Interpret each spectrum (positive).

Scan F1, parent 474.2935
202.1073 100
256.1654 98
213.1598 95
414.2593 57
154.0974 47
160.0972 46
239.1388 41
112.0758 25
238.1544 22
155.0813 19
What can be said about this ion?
Best ion formula, uncertain: C21H40N5O7+. Estimated probability 0.64. Retention time: 3.1 min.
Annotated peaks: m/z 112.0758 C6H10NO+; m/z 154.0974 C7H12N3O+; m/z 155.0813 C7H11N2O2+; m/z 160.0972 C7H14NO3+; m/z 202.1073 C9H16NO4+; m/z 213.1598 C11H21N2O2+; m/z 238.1544 C12H20N3O2+; m/z 239.1388 C12H19N2O3+; m/z 256.1654 C12H22N3O3+; m/z 414.2593 C20H36N3O6+

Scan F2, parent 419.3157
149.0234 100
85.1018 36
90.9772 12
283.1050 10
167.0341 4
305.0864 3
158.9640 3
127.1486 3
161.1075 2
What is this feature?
Likely Diisononyl phthalate, CC(C)CCCCCCOC(=O)c1ccccc1C(=O)OCCCCCCC(C)C or a close isomer (C26H42O4, [M+H]+). Likely class: Benzene and substituted derivatives. Estimated probability 0.84. Retention time: 3.2 min.
Annotated peaks: m/z 85.1018 C6H13+; m/z 149.0234 C8H5O3+; m/z 167.0341 C8H7O4+
Chance of each structure for C26H42O4 [M+H]+: 0.31 Diisononyl phthalate, CC(C)CCCCCCOC(=O)c1ccccc1C(=O)OCCCCCCC(C)C; 0.04 Bis(3,5,5-trimethylhexyl) phthalate, CC(CCOC(=O)c1ccccc1C(=O)OCCC(C)CC(C)(C)C)CC(C)(C)C; 0.65 not listed

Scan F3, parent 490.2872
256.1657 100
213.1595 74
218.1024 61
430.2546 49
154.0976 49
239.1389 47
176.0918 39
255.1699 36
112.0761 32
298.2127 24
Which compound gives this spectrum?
Best ion formula, uncertain: C20H44NO12+. This ion alone may not settle the call. Retention time: 3.1 min.

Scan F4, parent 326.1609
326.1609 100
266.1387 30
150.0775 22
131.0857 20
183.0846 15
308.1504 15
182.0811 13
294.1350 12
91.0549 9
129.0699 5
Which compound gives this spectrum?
Best ion formula, uncertain: C16H24NO6+. This scan alone may not settle the call. Estimated probability 0.80. Retention time: 2.7 min.
Annotated peaks: m/z 91.0549 C7H7+; m/z 129.0699 C10H9+; m/z 131.0857 C10H11+; m/z 182.0811 C9H12NO3+; m/z 266.1387 C14H20NO4+; m/z 294.1350 C15H20NO5+; m/z 308.1504 C16H22NO5+; m/z 326.1609 precursor

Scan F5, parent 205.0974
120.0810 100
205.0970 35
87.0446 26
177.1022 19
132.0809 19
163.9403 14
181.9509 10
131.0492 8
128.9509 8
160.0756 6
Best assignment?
Tentatively O=C1CNC(=O)C(Cc2ccccc2)N1 or a related isomer (C11H12N2O2, [M+H]+). Estimated probability 0.55. Retention time: 2.7 min.
Annotated peaks: m/z 87.0446 C4H7O2+; m/z 120.0810 C8H10N+; m/z 131.0492 C9H7O+; m/z 132.0809 C9H10N+; m/z 160.0756 C10H10NO+; m/z 177.1022 C10H13N2O+; m/z 205.0970 precursor
Chance of each structure for C11H12N2O2 [M+H]+: 0.55 O=C1CNC(=O)C(Cc2ccccc2)N1; 0.03 5-benzyl-1,3-diazinane-4,6-dione, O=C1NCNC(=O)C1Cc1ccccc1; 0.42 not listed

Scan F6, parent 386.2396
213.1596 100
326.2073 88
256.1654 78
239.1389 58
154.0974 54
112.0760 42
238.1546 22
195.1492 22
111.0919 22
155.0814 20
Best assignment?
Fragments with one fitting formula: 154.0974 C7H12N3O+, 111.0919 C6H11N2+. Candidate ion formulas, none certain: C17H32N5O5+, score 0.37. Retention time: 2.9 min.

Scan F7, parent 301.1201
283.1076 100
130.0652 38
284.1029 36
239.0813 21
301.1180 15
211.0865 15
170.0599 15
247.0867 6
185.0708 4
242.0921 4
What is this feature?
Best ion formula, uncertain: C16H17N2O4+. This scan alone may not settle the call. Estimated probability 0.72. Retention time: 2.8 min.
Annotated peaks: m/z 130.0652 C9H8N+; m/z 170.0599 C11H8NO+; m/z 185.0708 C11H9N2O+; m/z 211.0865 C13H11N2O+; m/z 239.0813 C14H11N2O2+; m/z 247.0867 C16H11N2O+; m/z 283.1076 C16H15N2O3+; m/z 301.1180 precursor

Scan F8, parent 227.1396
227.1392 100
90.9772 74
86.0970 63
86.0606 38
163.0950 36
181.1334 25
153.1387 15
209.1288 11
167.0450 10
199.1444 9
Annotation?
Composition C11H19N2O3+; not identified further. Likely class: Carboxylic acids and derivatives. Estimated probability 1.00. Retention time: 3.1 min.
Annotated peaks: m/z 86.0606 C4H8NO+; m/z 86.0970 C5H12N+; m/z 153.1387 C9H17N2+; m/z 181.1334 C10H17N2O+; m/z 199.1444 C10H19N2O2+; m/z 209.1288 C11H17N2O2+; m/z 227.1392 precursor

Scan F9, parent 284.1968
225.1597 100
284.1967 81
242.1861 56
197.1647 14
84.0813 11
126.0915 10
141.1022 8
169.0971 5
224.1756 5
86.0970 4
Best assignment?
Ion C14H26N3O3+, likely [M+H]+ of C14H25N3O3; structure open. Estimated probability 0.73. Retention time: 3.3 min.
Annotated peaks: m/z 84.0813 C5H10N+; m/z 86.0970 C5H12N+; m/z 126.0915 C7H12NO+; m/z 141.1022 C7H13N2O+; m/z 169.0971 C8H13N2O2+; m/z 197.1647 C11H21N2O+; m/z 224.1756 C12H22N3O+; m/z 225.1597 C12H21N2O2+; m/z 242.1861 C12H24N3O2+; m/z 284.1967 precursor
Chance of each structure for C14H25N3O3 [M+H]+: 0.13 CC(=O)NCCCCC1NC(=O)C(CC(C)C)NC1=O (in silico); 0.87 not listed

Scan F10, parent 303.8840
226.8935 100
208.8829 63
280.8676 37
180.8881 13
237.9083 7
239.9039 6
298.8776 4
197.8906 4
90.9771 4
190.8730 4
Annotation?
Reads as inorganic or metal-containing ion. Estimated probability 0.80. Retention time: 3.0 min.

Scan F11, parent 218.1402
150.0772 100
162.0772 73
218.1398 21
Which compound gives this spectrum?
[M+H]+ of C11H15N5; best candidate, uncertain: 9-methyl-N-(3-methylbut-2-enyl)purin-6-amine, CC(C)=CCNc1ncnc2c1ncn2C. Estimated probability 0.51. Retention time: 3.4 min.
Annotated peaks: m/z 150.0772 C6H8N5+; m/z 162.0772 C7H8N5+; m/z 218.1398 precursor
Chance of each structure for C11H15N5 [M+H]+: 0.51 9-methyl-N-(3-methylbut-2-enyl)purin-6-amine, CC(C)=CCNc1ncnc2c1ncn2C; 0.07 CC(C)=CCNc1ncnc2c1cnn2C; 0.07 7-methyl-N-(3-methylbut-2-enyl)purin-6-amine, CC(C)=CCNc1ncnc2ncn(C)c12; 0.35 not listed

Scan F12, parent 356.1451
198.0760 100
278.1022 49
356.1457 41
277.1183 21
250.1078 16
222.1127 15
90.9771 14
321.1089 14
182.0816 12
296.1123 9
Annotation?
Likely calcium adduct ion: CaC11H28N2O8+. Estimated probability 0.53. Retention time: 2.6 min.

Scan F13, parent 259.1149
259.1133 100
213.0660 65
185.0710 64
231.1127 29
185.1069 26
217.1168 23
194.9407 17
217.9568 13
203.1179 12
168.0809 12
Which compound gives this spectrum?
No annotation. Retention time: 3.0 min.

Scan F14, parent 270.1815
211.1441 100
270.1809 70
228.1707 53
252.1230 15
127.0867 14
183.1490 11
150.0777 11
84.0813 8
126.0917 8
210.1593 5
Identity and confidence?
Ion C13H24N3O3+, likely [M+H]+ of C13H23N3O3; structure open. Likely class: Carboxylic acids and derivatives. Estimated probability 0.85. Retention time: 2.7 min.
Annotated peaks: m/z 84.0813 C5H10N+; m/z 126.0917 C7H12NO+; m/z 127.0867 C6H11N2O+; m/z 183.1490 C10H19N2O+; m/z 210.1593 C11H20N3O+; m/z 211.1441 C11H19N2O2+; m/z 228.1707 C11H22N3O2+; m/z 270.1809 precursor
Chance of each structure for C13H23N3O3 [M+H]+: 0.16 CC(=O)NCCCCC1NC(=O)C(C(C)C)NC1=O (in silico); 0.84 not listed

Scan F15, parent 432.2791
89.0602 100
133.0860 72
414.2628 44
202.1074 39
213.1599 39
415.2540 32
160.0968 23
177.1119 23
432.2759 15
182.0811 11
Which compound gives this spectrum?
Best ion formula, uncertain: C18H42NO10+. Likely class: Organooxygen compounds. This scan alone may not settle the call. Estimated probability 0.88. Retention time: 3.3 min.
Annotated peaks: m/z 89.0602 C4H9O2+; m/z 133.0860 C6H13O3+; m/z 160.0968 C7H14NO3+; m/z 177.1119 C8H17O4+; m/z 182.0811 C9H12NO3+; m/z 202.1074 C9H16NO4+; m/z 415.2540 C18H39O10+; m/z 432.2759 precursor

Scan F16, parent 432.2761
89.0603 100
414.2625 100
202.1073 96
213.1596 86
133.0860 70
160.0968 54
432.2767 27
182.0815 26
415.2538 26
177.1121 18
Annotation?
Best ion formula, uncertain: C25H38NO5+. This ion alone may not settle the call. Estimated probability 0.67. Retention time: 3.4 min.
Annotated peaks: m/z 160.0968 C7H14NO3+; m/z 182.0815 C9H12NO3+; m/z 202.1073 C9H16NO4+; m/z 414.2625 C25H36NO4+; m/z 432.2767 precursor

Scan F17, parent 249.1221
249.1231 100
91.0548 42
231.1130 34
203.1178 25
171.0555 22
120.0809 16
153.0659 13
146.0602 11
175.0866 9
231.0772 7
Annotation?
Best ion formula, uncertain: C11H18N2NaO3+. This ion alone may not settle the call. Estimated probability 0.69. Retention time: 2.8 min.
Annotated peaks: m/z 91.0548 C7H7+; m/z 120.0809 C8H10N+; m/z 146.0602 C9H8NO+; m/z 153.0659 C7H9N2O2+; m/z 175.0866 C10H11N2O+; m/z 249.1231 precursor

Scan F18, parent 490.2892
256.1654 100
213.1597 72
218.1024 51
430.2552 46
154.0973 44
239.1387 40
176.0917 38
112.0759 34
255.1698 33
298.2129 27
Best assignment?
Fragments with one fitting formula: 154.0973 C7H12N3O+. Retention time: 3.1 min.

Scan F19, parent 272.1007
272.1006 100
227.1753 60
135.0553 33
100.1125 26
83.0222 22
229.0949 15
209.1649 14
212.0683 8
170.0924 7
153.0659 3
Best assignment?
Ion C12H15N3NaO3+, likely [M+Na]+ of C12H15N3O3; structure open. Retention time: 2.5 min.

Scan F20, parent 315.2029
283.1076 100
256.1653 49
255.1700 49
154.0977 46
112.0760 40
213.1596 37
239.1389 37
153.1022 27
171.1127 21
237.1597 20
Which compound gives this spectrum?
Best ion formula, uncertain: C14H27N4O4+. Estimated probability 0.79. Retention time: 3.1 min.
Annotated peaks: m/z 112.0760 C6H10NO+; m/z 153.1022 C8H13N2O+; m/z 154.0977 C7H12N3O+; m/z 171.1127 C8H15N2O2+; m/z 213.1596 C11H21N2O2+; m/z 237.1597 C13H21N2O2+; m/z 239.1389 C12H19N2O3+; m/z 255.1700 C13H23N2O3+; m/z 256.1653 C12H22N3O3+

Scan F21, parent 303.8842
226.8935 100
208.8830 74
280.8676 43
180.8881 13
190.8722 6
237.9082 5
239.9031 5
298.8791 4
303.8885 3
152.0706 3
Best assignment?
Reads as inorganic or metal-containing ion. Estimated probability 0.80. Retention time: 2.8 min.

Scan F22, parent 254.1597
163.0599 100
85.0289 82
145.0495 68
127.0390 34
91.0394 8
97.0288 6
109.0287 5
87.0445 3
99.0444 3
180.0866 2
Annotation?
Ion C10H24NO6+, likely [M+NH4]+ of C10H20O6; structure open. Some main peaks are unassigned, so the spectrum may be mixed. Retention time: 2.9 min.

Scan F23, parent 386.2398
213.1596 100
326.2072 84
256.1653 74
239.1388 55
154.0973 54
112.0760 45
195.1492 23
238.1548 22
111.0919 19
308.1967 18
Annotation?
Ion C17H32N5O5+, likely [M+H]+ of C17H31N5O5; structure open. Likely class: Carboxylic acids and derivatives. This ion alone may not settle the call. Estimated probability 0.89. Retention time: 3.2 min.
Annotated peaks: m/z 111.0919 C6H11N2+; m/z 112.0760 C6H10NO+; m/z 154.0973 C7H12N3O+; m/z 195.1492 C11H19N2O+; m/z 213.1596 C11H21N2O2+; m/z 238.1548 C12H20N3O2+; m/z 239.1388 C12H19N2O3+; m/z 256.1653 C12H22N3O3+; m/z 308.1967 C16H26N3O3+; m/z 326.2072 C16H28N3O4+

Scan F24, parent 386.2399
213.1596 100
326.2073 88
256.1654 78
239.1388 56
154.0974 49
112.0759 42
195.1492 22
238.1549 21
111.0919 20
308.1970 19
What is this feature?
Fragments with one fitting formula: 154.0974 C7H12N3O+, 111.0919 C6H11N2+. Candidate ion formulas, none certain: C17H32N5O5+, score 0.44. Retention time: 3.0 min.

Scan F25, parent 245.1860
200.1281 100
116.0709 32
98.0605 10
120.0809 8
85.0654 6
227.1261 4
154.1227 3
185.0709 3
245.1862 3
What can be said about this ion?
Best ion formula, uncertain: C12H25N2O3+. Estimated probability 0.69. Retention time: 3.1 min.
Annotated peaks: m/z 85.0654 C5H9O+; m/z 98.0605 C5H8NO+; m/z 116.0709 C5H10NO2+; m/z 120.0809 C8H10N+; m/z 200.1281 C10H18NO3+; m/z 245.1862 precursor

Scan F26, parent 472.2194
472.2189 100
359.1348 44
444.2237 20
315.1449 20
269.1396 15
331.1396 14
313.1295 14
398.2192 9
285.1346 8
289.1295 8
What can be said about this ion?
Ion C23H30N5O6+, likely [M+H]+ of C23H29N5O6; structure open. Estimated probability 0.81. Retention time: 2.7 min.
Annotated peaks: m/z 269.1396 C15H17N4O+; m/z 289.1295 C14H17N4O3+; m/z 313.1295 C16H17N4O3+; m/z 315.1449 C16H19N4O3+; m/z 331.1396 C16H19N4O4+; m/z 359.1348 C17H19N4O5+; m/z 398.2192 C21H28N5O3+; m/z 444.2237 C22H30N5O5+; m/z 472.2189 precursor
Chance of each structure for C23H29N5O6 [M+H]+: 0.10 CC(=O)NC1Cc2ccc(O)c(c2)-n2cncc2CC(C(=O)O)NC(=O)C(CC(C)C)NC1=O (in silico); 0.90 not listed

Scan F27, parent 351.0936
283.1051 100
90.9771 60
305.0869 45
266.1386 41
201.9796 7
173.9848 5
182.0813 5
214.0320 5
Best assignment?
Neutral losses: CH2O2 to 305.0869. Candidate ion formulas, none certain: C16H20N2O3PS+, score 0.08. Retention time: 3.2 min.

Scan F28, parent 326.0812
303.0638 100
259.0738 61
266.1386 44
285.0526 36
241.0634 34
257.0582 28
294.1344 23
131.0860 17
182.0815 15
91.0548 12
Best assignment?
Fragments with one fitting formula: 131.0860 C10H11+, 91.0548 C7H7+. Retention time: 2.8 min.

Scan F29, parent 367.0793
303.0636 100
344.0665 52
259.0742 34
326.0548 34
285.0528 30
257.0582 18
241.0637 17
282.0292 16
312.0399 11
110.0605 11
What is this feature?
Neutral losses: CH2O2 + H2O to 303.0636. Fragments with one fitting formula: 110.0605 C6H8NO+. Retention time: 3.0 min.

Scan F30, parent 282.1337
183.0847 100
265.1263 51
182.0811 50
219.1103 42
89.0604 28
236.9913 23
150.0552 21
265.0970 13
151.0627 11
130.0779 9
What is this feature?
Composition C14H20NO5+; not identified further. This scan alone may not settle the call. Some main peaks are unassigned, so the spectrum may be mixed. Retention time: 2.6 min.

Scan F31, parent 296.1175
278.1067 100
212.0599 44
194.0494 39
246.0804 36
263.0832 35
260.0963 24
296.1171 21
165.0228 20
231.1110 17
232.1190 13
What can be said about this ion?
Best ion formula, uncertain: C12H18N5O2S+. Estimated probability 0.81. Retention time: 3.3 min.
Annotated peaks: m/z 165.0228 C6H5N4S+; m/z 194.0494 C7H8N5S+; m/z 212.0599 C7H10N5OS+; m/z 231.1110 C11H13N5O+•; m/z 232.1190 C11H14N5O+; m/z 246.0804 C11H12N5S+; m/z 260.0963 C12H14N5S+; m/z 263.0832 C11H13N5OS+•; m/z 278.1067 C12H16N5OS+; m/z 296.1171 precursor

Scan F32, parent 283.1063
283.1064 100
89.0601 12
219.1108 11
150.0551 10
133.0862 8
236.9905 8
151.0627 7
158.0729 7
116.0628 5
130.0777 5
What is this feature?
Tentatively cyclo(tyrosyl-prolyl), O=C1NC(Cc2ccc(O)cc2)C(=O)N2CCCC12 or a related isomer (C14H16N2O3, [M+Na]+). Likely class: Carboxylic acids and derivatives. This scan alone may not settle the call. Estimated probability 0.56. Retention time: 2.7 min.
Annotated peaks: m/z 116.0628 C9H8+•; m/z 130.0777 C10H10+•; m/z 150.0551 C8H8NO2+; m/z 151.0627 C8H9NO2+•; m/z 158.0729 C11H10O+•; m/z 283.1064 precursor
Chance of each structure for C14H16N2O3 [M+Na]+: 0.31 cyclo(tyrosyl-prolyl), O=C1NC(Cc2ccc(O)cc2)C(=O)N2CCCC12; 0.69 not listed

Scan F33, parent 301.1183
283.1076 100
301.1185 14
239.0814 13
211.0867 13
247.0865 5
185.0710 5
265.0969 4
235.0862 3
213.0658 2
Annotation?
[M+H]+ of C16H16N2O4; best candidate, uncertain: 3,4,5-trihydroxy-1-(9H-pyrido[3,4-b]indol-1-yl)pentan-1-one, O=C(CC(O)C(O)CO)c1nccc2c1[nH]c1ccccc12. Likely class: Harmala alkaloids. Estimated probability 0.64. Retention time: 3.0 min.
Annotated peaks: m/z 185.0710 C11H9N2O+; m/z 211.0867 C13H11N2O+; m/z 239.0814 C14H11N2O2+; m/z 247.0865 C16H11N2O+; m/z 265.0969 C16H13N2O2+; m/z 283.1076 C16H15N2O3+; m/z 301.1185 precursor
Chance of each structure for C16H16N2O4 [M+H]+: 0.64 3,4,5-trihydroxy-1-(9H-pyrido[3,4-b]indol-1-yl)pentan-1-one, O=C(CC(O)C(O)CO)c1nccc2c1[nH]c1ccccc12; 0.03 3,4,5-trihydroxy-2-(9H-pyrido[3,4-b]indol-1-yl)pentanal, O=CC(c1nccc2c1[nH]c1ccccc12)C(O)C(O)CO; 0.33 not listed

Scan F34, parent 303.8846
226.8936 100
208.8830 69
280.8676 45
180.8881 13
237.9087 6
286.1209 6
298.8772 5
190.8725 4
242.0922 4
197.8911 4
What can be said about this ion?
Reads as inorganic or metal-containing ion. Estimated probability 0.80. Retention time: 2.7 min.

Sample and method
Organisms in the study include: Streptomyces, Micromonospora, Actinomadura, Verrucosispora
Mass spectrometer: Q Exactive
Material: bacterial culture crude extract
Time: 7 days
Method: Q Exactive, C18, positive mode
Medium: medium A1
Strain: PTE-034
Extract: ethyl acetate
Study: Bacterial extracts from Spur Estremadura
